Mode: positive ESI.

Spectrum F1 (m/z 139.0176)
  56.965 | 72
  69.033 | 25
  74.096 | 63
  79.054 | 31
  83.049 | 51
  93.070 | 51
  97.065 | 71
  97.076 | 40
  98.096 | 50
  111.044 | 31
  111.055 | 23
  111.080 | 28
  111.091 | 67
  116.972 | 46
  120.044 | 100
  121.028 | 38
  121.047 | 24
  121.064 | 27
Reads as calcium adduct ion (CaC4H7N2O+). This scan alone may not settle the call. Confidence 0.77. RT 6.9 min.

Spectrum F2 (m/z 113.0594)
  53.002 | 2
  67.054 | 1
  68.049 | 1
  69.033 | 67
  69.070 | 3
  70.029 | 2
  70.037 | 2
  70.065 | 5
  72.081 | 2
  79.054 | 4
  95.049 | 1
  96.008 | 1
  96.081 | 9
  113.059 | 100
Tentatively (Hydroxyethyl)methacrylate, C=C(C)C(=O)OCCO (C6H10O3, [M+H-H2O]+). Confidence 0.67. RT 7.0 min.
Possible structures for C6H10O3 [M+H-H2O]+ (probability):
(Hydroxyethyl)methacrylate, C=C(C)C(=O)OCCO: 0.67
other: 0.33
Peak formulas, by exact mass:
69.033: C4H5O+
69.070: C5H9+
113.059: C6H9O2+ (precursor)

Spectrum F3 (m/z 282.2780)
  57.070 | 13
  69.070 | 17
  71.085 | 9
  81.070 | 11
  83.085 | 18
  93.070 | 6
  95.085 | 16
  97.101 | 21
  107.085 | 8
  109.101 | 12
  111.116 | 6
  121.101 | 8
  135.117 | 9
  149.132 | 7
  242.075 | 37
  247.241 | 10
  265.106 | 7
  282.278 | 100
Ion formula C18H36NO+; adduct and structure open. Likely class: Fatty Acyls. Confidence 0.99. RT 7.0 min.
Peak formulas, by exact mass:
57.070: C4H9+
69.070: C5H9+
71.085: C5H11+
81.070: C6H9+
83.085: C6H11+
93.070: C7H9+
95.085: C7H11+
97.101: C7H13+
107.085: C8H11+
109.101: C8H13+
111.116: C8H15+
121.101: C9H13+
135.117: C10H15+
149.132: C11H17+
247.241: C18H31+
282.278: C18H36NO+ (precursor)

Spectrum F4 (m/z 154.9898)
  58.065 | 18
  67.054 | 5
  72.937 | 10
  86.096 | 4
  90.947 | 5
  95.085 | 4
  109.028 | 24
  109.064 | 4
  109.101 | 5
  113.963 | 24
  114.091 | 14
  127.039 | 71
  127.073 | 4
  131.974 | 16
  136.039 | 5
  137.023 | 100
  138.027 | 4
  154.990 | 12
Reads as iron adduct ion (FeC4H7N2O+). This scan alone may not settle the call. Confidence 0.91. RT 7.0 min.

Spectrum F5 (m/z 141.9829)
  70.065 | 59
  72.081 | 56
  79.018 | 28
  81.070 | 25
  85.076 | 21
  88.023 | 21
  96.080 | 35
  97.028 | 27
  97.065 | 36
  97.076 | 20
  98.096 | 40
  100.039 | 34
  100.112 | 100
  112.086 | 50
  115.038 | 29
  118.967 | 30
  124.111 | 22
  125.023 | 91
Low-mass fragments fit 79.018 C5H3O+. No confident formula. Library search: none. RT 7.0 min.

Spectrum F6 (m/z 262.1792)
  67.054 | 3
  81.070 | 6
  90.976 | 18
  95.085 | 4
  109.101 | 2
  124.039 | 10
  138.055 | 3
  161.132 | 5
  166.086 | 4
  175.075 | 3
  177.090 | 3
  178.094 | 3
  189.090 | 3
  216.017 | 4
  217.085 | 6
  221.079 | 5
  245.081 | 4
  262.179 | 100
Likely formula C16H23NO2 ([M+H]+, ion C16H24NO2+). This scan alone may not settle the call. Confidence 0.75. RT 7.1 min.
Peak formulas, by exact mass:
67.054: C5H7+
81.070: C6H9+
95.085: C7H11+
109.101: C8H13+
124.039: C6H6NO2+
138.055: C7H8NO2+
161.132: C12H17+
166.086: C9H12NO2+
175.075: C11H11O2+
177.090: C11H13O2+
189.090: C12H13O2+
262.179: C16H24NO2+ (precursor)

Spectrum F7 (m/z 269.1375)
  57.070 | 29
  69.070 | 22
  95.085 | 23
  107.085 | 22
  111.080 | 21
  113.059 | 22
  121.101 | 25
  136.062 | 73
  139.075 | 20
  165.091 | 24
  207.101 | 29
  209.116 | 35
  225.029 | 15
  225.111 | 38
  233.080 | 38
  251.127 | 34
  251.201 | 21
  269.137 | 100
Ion formula C14H21O5+; adduct and structure open. Confidence 0.99. RT 7.1 min.
Peak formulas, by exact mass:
57.070: C4H9+
69.070: C5H9+
95.085: C7H11+
107.085: C8H11+
111.080: C7H11O+
113.059: C6H9O2+
121.101: C9H13+
139.075: C8H11O2+
165.091: C10H13O2+
207.101: C12H15O3+
209.116: C12H17O3+
225.111: C12H17O4+
251.127: C14H19O4+
269.137: C14H21O5+ (precursor)

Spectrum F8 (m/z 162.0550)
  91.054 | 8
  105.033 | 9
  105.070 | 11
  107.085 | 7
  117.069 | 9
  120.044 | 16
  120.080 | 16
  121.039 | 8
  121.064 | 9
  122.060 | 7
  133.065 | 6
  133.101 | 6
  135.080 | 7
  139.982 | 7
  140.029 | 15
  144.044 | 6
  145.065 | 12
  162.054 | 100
Tentative composition C9H8NO2+. RT 7.1 min.

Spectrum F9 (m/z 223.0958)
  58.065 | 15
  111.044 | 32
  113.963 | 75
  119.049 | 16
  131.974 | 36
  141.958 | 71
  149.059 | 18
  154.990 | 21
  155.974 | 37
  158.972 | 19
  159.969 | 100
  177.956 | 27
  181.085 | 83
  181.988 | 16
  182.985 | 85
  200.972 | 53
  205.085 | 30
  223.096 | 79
Likely formula C12H14O4 ([M+H]+, ion C12H15O4+). Much of the strong signal is not assigned to this ion. RT 7.1 min.

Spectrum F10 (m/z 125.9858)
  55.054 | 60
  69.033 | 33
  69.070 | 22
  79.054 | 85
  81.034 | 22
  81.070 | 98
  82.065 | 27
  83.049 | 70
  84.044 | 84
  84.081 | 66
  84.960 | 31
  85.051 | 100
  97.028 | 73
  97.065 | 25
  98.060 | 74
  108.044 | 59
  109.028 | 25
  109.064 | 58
No confident formula. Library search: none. RT 7.1 min.

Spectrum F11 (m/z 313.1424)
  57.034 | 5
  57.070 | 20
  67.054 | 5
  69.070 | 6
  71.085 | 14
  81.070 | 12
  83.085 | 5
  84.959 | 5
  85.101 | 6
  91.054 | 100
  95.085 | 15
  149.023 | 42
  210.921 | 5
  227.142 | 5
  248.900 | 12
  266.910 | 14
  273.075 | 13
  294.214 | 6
Tentatively Benzyl butyl phthalate, CCCCOC(=O)c1ccccc1C(=O)OCc1ccccc1 or a related isomer (C19H20O4, [M+H]+). Confidence 0.58. RT 7.1 min.
Possible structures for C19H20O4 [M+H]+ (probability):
Benzyl butyl phthalate, CCCCOC(=O)c1ccccc1C(=O)OCc1ccccc1: 0.58
other: 0.42
Peak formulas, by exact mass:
57.034: C3H5O+
57.070: C4H9+
67.054: C5H7+
69.070: C5H9+
71.085: C5H11+
81.070: C6H9+
83.085: C6H11+
85.101: C6H13+
91.054: C7H7+
95.085: C7H11+
149.023: C8H5O3+
227.142: C16H19O+

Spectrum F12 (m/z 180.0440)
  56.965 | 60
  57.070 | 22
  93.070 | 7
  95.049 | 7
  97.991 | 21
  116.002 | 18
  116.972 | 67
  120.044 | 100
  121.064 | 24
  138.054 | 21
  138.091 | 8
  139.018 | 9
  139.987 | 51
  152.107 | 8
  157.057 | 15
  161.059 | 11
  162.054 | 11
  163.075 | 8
Low-mass fragments fit 57.070 C4H9+. No confident formula. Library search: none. RT 7.2 min.

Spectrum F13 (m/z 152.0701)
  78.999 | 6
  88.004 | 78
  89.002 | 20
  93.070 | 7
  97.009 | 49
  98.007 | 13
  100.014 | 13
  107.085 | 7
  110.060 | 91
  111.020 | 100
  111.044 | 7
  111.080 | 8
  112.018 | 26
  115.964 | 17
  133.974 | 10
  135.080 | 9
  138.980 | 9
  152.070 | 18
Tentative composition C8H10NO2+. Much of the strong signal is not assigned to this ion. RT 7.2 min.

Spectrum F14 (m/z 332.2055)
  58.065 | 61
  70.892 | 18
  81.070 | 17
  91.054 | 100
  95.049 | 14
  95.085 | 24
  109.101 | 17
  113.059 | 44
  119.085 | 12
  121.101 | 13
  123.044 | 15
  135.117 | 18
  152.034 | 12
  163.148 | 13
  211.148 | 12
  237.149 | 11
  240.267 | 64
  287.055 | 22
Tentative composition C16H30NO6+. This scan alone may not settle the call. Confidence 0.77. RT 7.2 min.
Peak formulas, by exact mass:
58.065: C3H8N+
81.070: C6H9+
91.054: C7H7+
95.049: C6H7O+
95.085: C7H11+
109.101: C8H13+
113.059: C6H9O2+
119.085: C9H11+
121.101: C9H13+
123.044: C7H7O2+
135.117: C10H15+
152.034: C7H6NO3+
163.148: C12H19+
237.149: C14H21O3+

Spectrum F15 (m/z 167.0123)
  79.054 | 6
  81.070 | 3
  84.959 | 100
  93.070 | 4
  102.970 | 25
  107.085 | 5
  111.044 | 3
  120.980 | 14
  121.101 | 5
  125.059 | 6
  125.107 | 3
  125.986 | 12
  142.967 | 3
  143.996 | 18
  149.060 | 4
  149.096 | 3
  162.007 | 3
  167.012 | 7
Reads as inorganic or metal-containing ion. Confidence 0.80. RT 7.2 min.

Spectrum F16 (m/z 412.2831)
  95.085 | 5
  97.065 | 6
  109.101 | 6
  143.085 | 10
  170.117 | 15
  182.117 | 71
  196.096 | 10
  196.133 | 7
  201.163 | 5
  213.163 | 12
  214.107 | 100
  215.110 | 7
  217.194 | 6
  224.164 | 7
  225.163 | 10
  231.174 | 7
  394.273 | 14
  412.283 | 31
Ion formula C26H38NO3+; adduct and structure open. Confidence 0.99. RT 7.2 min.
Peak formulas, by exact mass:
95.085: C7H11+
97.065: C6H9O+
109.101: C8H13+
143.085: C11H11+
170.117: C9H16NO2+
182.117: C10H16NO2+
196.096: C10H14NO3+
196.133: C11H18NO2+
201.163: C15H21+
213.163: C16H21+
217.194: C16H25+
224.164: C13H22NO2+
225.163: C17H21+
231.174: C16H23O+
394.273: C26H36NO2+
412.283: C26H38NO3+ (precursor)

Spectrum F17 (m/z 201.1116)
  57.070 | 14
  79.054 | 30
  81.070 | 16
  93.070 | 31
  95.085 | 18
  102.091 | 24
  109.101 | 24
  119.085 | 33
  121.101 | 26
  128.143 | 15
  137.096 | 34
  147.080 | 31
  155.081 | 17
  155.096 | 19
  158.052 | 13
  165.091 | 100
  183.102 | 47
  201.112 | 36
Likely formula C10H16O4 ([M+H]+, ion C10H17O4+). Confidence 0.89. RT 7.2 min.
Peak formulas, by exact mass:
57.070: C4H9+
79.054: C6H7+
81.070: C6H9+
93.070: C7H9+
95.085: C7H11+
109.101: C8H13+
119.085: C9H11+
121.101: C9H13+
137.096: C9H13O+
147.080: C10H11O+
165.091: C10H13O2+
201.112: C10H17O4+ (precursor)

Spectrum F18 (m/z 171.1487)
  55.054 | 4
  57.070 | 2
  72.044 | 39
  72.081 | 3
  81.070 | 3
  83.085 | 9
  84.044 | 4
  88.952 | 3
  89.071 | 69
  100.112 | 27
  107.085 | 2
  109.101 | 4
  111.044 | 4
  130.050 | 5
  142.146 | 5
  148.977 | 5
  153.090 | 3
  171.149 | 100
Tentatively 3-Cyclohexyl-1,1-dimethylurea, CN(C)C(=O)NC1CCCCC1 (C9H18N2O, [M+H]+). Confidence 0.62. RT 7.3 min.
Possible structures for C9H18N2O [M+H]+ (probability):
3-Cyclohexyl-1,1-dimethylurea, CN(C)C(=O)NC1CCCCC1: 0.62
other: 0.38
Peak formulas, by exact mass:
55.054: C4H7+
72.044: C3H6NO+
72.081: C4H10N+
83.085: C6H11+
84.044: C4H6NO+
89.071: C3H9N2O+
100.112: C6H14N+
109.101: C8H13+
171.149: C9H19N2O+ (precursor)

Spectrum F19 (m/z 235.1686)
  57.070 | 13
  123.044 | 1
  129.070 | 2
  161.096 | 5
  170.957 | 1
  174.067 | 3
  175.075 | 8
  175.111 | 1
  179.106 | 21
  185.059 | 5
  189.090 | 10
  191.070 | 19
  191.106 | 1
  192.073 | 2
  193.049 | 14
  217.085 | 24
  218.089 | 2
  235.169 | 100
Likely formula C15H22O2 ([M+H]+, ion C15H23O2+). RT 7.3 min.

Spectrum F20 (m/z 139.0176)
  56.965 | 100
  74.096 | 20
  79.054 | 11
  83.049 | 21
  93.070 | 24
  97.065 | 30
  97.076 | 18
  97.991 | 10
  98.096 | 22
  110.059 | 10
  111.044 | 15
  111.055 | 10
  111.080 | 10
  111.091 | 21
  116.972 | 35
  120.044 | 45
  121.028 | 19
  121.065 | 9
No confident formula. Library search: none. RT 7.3 min.

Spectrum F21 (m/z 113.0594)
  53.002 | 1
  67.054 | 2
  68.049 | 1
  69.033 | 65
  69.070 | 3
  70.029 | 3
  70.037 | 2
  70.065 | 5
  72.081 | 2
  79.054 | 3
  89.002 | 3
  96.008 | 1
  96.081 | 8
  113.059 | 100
Tentatively (Hydroxyethyl)methacrylate, C=C(C)C(=O)OCCO (C6H10O3, [M+H-H2O]+). Confidence 0.67. RT 7.3 min.
Possible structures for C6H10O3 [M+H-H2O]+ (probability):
(Hydroxyethyl)methacrylate, C=C(C)C(=O)OCCO: 0.67
other: 0.33
Peak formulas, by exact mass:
69.033: C4H5O+
69.070: C5H9+
113.059: C6H9O2+ (precursor)

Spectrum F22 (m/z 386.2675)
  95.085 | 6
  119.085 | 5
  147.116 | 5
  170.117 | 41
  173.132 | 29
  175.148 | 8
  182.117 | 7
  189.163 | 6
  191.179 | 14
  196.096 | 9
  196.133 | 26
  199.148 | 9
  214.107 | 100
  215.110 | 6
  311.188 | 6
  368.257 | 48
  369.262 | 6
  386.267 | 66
Likely formula C24H35NO3 ([M+H]+, ion C24H36NO3+). Confidence 0.92. RT 7.4 min.
Peak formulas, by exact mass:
95.085: C7H11+
119.085: C9H11+
147.116: C11H15+
170.117: C9H16NO2+
173.132: C13H17+
175.148: C13H19+
182.117: C10H16NO2+
189.163: C14H21+
191.179: C14H23+
196.096: C10H14NO3+
196.133: C11H18NO2+
199.148: C15H19+
368.257: C24H34NO2+
386.267: C24H36NO3+ (precursor)

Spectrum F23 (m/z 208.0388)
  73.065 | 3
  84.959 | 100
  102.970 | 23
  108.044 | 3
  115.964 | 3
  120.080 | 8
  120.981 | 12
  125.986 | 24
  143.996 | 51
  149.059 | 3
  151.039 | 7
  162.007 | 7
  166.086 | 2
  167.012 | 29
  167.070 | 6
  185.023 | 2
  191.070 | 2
Reads as calcium adduct ion (CaC7H10N3O2+). This scan alone may not settle the call. Confidence 0.79. RT 7.4 min.

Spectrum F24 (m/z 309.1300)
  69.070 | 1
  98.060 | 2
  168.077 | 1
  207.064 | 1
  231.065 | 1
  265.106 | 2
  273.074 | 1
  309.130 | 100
Tentative composition C14H22NaO6+. This scan alone may not settle the call. RT 7.4 min.

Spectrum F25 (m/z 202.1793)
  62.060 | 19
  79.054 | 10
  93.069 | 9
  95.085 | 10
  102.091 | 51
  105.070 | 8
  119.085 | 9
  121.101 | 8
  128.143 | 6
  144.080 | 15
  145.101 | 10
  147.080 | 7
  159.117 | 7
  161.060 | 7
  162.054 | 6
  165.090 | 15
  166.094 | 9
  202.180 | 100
Tentative composition C11H24NO2+. Confidence 0.81. RT 7.4 min.
Possible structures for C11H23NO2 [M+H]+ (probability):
4-Hydroxy-1-(2-hydroxyethyl)-2,2,6,6-tetramethylpiperidine, CC1(C)CC(O)CC(C)(C)N1CCO: 0.22
other: 0.78
Peak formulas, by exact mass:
62.060: C2H8NO+
79.054: C6H7+
93.069: C7H9+
95.085: C7H11+
102.091: C5H12NO+
105.070: C8H9+
121.101: C9H13+
128.143: C8H18N+
202.180: C11H24NO2+ (precursor)

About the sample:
Mass spectrometer: Q Exactive
Sample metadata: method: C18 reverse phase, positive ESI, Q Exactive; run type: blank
Title: Chemical and Genetic Fungal Diversity
Accession: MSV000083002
